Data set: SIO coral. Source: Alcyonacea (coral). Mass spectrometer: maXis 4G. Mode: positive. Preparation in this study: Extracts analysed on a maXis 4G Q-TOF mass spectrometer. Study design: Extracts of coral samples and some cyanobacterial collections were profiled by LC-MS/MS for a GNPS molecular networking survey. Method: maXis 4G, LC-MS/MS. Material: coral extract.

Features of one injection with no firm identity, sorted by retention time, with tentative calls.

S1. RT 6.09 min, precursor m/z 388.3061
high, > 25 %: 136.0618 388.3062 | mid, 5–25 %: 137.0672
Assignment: Unassigned.

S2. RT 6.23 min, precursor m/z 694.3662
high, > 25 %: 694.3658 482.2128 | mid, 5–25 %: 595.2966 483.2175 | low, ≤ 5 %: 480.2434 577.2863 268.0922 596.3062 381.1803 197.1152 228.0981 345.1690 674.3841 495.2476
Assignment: [M+Na]+ of C36H53N3O9, probably palmyramide A, CCCC1OC(=O)C(C(C)C)N=C(O)C(C(C)C)N(C)C(=O)C2CCCN2C(=O)C(Cc2ccccc2)OC(=O)C(C)OC(=O)C1(C)C.
Assigned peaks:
  345.1690 = C20H25O5+
  480.2434 = C25H35N3NaO5+
  694.3658 = C36H53N3NaO9+ precursor
Candidates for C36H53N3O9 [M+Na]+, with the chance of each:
  74% palmyramide A, CCCC1OC(=O)C(C(C)C)N=C(O)C(C(C)C)N(C)C(=O)C2CCCN2C(=O)C(Cc2ccccc2)OC(=O)C(C)OC(=O)C1(C)C
  26% none of these

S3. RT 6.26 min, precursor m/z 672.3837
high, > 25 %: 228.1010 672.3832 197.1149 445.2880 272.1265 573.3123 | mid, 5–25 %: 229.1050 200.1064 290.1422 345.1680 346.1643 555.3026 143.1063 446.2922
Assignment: [M+H]+ of C36H53N3O9; best candidate, uncertain: palmyramide A, CCCC1OC(=O)C(C(C)C)N=C(O)C(C(C)C)N(C)C(=O)C2CCCN2C(=O)C(Cc2ccccc2)OC(=O)C(C)OC(=O)C1(C)C.
Assigned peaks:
  143.1063 = C8H15O2+
  197.1149 = C9H15N3O2+•
  200.1064 = C13H14NO+
  228.1010 = C14H14NO2+
  272.1265 = C16H18NO3+
  345.1680 = C20H25O5+
  346.1643 = C19H24NO5+
  555.3026 = C31H43N2O7+
  573.3123 = C31H45N2O8+ loss of C5H9NO
  672.3832 = C36H54N3O9+ precursor
Candidates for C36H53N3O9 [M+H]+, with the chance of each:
  60% palmyramide A, CCCC1OC(=O)C(C(C)C)N=C(O)C(C(C)C)N(C)C(=O)C2CCCN2C(=O)C(Cc2ccccc2)OC(=O)C(C)OC(=O)C1(C)C
  40% none of these

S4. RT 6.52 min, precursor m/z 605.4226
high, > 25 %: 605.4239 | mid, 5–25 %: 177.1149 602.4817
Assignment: Ion formula C30H62NaO10+; adduct and structure open. Another ion of the same compound would help confirm this.

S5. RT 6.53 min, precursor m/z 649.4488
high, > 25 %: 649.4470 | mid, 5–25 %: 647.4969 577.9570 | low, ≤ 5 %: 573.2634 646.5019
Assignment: Ion formula C32H66NaO11+; adduct and structure open. Another ion of the same compound would help confirm this.

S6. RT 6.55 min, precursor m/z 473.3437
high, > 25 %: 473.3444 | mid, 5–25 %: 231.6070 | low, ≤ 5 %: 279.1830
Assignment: Ion formula C24H50NaO7+; adduct and structure open. Another ion of the same compound would help confirm this.

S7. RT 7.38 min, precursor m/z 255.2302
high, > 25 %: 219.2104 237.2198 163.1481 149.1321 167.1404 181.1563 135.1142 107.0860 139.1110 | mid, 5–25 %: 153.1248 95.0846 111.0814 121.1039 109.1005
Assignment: Ion formula C16H31O2+; adduct and structure open. A better scan would help confirm this.

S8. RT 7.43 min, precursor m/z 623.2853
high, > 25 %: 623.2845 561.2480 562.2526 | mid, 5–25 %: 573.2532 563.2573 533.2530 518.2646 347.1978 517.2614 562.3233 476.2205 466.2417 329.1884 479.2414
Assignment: Ion formula probably C36H39N4O6+. Class: Tetrapyrroles and derivatives.
Assigned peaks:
  329.1884 = C24H25O+
  476.2205 = C32H30NO3+
  517.2614 = C35H35NO3+•
  533.2530 = C33H33N4O3+ loss of C3H6O3
  561.2480 = C34H33N4O4+ loss of C2H6O2
  562.2526 = C34H34N4O4+•
  623.2845 = C36H39N4O6+ precursor

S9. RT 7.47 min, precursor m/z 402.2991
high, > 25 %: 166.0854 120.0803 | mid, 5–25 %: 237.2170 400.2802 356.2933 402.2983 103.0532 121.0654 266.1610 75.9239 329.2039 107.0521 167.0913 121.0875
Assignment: Ion formula probably C23H41NNaO3+. A better scan would help confirm this.
Assigned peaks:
  103.0532 = C8H7+
  120.0803 = C8H10N+
  166.0854 = C9H12NO2+
  237.2170 = C14H30NaO+
  402.2983 = C23H41NNaO3+ precursor

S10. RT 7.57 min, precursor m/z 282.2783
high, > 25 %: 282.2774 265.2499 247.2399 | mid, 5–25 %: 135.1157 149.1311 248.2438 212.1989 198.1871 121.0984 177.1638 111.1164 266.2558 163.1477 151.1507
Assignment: Ion formula C18H36NO+; adduct and structure open.

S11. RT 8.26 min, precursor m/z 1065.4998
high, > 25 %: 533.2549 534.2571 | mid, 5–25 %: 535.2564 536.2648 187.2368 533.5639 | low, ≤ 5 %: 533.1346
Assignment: Ion formula probably C66H65N8O6+. Another ion of the same compound would help confirm this. Some main peaks are unassigned, so the spectrum may be mixed.

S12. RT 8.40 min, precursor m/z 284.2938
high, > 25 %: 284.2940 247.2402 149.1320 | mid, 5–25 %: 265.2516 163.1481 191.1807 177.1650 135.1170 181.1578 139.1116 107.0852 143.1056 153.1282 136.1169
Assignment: Ion formula probably C18H38NO+. A better scan would help confirm this.

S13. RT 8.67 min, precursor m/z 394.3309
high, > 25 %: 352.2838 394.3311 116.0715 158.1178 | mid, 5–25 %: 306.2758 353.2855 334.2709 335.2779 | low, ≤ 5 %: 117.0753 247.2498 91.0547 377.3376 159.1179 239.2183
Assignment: Ion formula probably C24H44NO3+. Another ion of the same compound would help confirm this.
Assigned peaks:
  91.0547 = C7H7+
  158.1178 = C8H16NO2+
  352.2838 = C21H38NO3+ loss of C3H6
  394.3311 = C24H44NO3+ precursor

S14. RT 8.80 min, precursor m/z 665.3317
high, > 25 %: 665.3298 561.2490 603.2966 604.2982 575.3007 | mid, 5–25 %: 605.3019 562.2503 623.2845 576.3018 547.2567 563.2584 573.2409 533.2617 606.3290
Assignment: Likely formula C39H44N4O6 ([M+H]+, ion C39H45N4O6+).
Assigned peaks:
  533.2617 = C31H37N2O6+
  547.2567 = C35H35N2O4+
  561.2490 = C34H33N4O4+
  575.3007 = C36H39N4O3+ loss of C3H6O3
  603.2966 = C37H39N4O4+ loss of C2H6O2
  605.3019 = C38H41N2O5+ loss of CH4N2O
  606.3290 = C38H44N3O4+ loss of CHNO2
  623.2845 = C36H39N4O6+ loss of C3H6
  665.3298 = C39H45N4O6+ precursor

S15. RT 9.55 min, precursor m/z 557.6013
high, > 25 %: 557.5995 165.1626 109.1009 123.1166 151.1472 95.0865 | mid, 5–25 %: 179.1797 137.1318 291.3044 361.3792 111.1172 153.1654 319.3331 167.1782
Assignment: Ion formula probably C40H77+.
Assigned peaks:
  109.1009 = C8H13+
  111.1172 = C8H15+
  123.1166 = C9H15+
  137.1318 = C10H17+
  151.1472 = C11H19+
  165.1626 = C12H21+
  167.1782 = C12H23+
  179.1797 = C13H23+
  291.3044 = C21H39+
  557.5995 = C40H77+ precursor

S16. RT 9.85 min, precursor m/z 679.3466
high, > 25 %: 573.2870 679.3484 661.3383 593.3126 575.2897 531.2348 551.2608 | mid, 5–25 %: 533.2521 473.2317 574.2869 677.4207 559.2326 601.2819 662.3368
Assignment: Likely formula C40H46N4O6 ([M+H]+, ion C40H47N4O6+).
Assigned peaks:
  533.2521 = C33H33N4O3+
  551.2608 = C33H35N4O4+
  559.2326 = C36H33NO5+•
  573.2870 = C36H37N4O3+
  574.2869 = C33H40N3O6+
  575.2897 = C37H39N2O4+
  593.3126 = C36H41N4O4+ loss of C4H6O2
  601.2819 = C37H37N4O4+ loss of C3H10O2
  661.3383 = C40H45N4O5+ loss of H2O
  679.3484 = C40H47N4O6+ precursor

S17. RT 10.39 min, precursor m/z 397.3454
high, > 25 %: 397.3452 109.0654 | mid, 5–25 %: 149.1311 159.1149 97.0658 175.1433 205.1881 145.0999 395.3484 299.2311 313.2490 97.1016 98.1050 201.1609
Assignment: By mass alone: 149.1311 C11H17+, 145.0999 C11H13+, 97.1016 C7H13+.

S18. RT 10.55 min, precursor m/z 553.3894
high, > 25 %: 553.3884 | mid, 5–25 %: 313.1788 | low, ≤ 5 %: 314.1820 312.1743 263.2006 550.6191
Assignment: Ion formula probably C30H58NaO5S+.
Assigned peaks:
  263.2006 = C17H27O2+
  313.1788 = C15H30NaO3S+
  553.3884 = C30H58NaO5S+ precursor
Candidates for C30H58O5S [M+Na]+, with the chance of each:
  37% Didodecyl 3,3'-sulphinylbispropionate, CCCCCCCCCCCCOC(=O)CC[S+]([O-])CCC(=O)OCCCCCCCCCCCC
  63% none of these

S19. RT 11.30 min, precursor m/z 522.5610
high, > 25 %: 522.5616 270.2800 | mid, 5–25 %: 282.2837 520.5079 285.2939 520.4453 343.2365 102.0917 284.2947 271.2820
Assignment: Ion formula probably C35H72NO+.

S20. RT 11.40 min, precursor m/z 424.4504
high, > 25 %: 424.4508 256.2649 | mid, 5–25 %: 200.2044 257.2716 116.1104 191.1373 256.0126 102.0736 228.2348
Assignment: Ion formula probably C28H58NO+.

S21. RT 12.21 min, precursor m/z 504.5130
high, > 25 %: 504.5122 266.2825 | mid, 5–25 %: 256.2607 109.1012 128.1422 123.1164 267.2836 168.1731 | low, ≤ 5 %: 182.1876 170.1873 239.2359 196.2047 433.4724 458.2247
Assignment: Ion formula probably C34H66NO+. A better scan would help confirm this.
Assigned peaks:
  109.1012 = C8H13+
  123.1164 = C9H15+
  128.1422 = C8H18N+
  196.2047 = C13H26N+
  239.2359 = C16H31O+
  266.2825 = C18H36N+
  504.5122 = C34H66NO+ precursor
Candidates, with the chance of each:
  25% N-[(9Z,12Z)-octadeca-9,12-dienyl]hexadecanamide, CCCCCC=CCC=CCCCCCCCCNC(=O)CCCCCCCCCCCCCCC as [M+H]+
  17% N-[(E,2S,3R)-3-hydroxyoctadec-4-en-2-yl]hexadecanamide, CCCCCCCCCCCCCC=CC(O)C(C)NC(=O)CCCCCCCCCCCCCCC as [M+H-H2O]+
  58% none of these
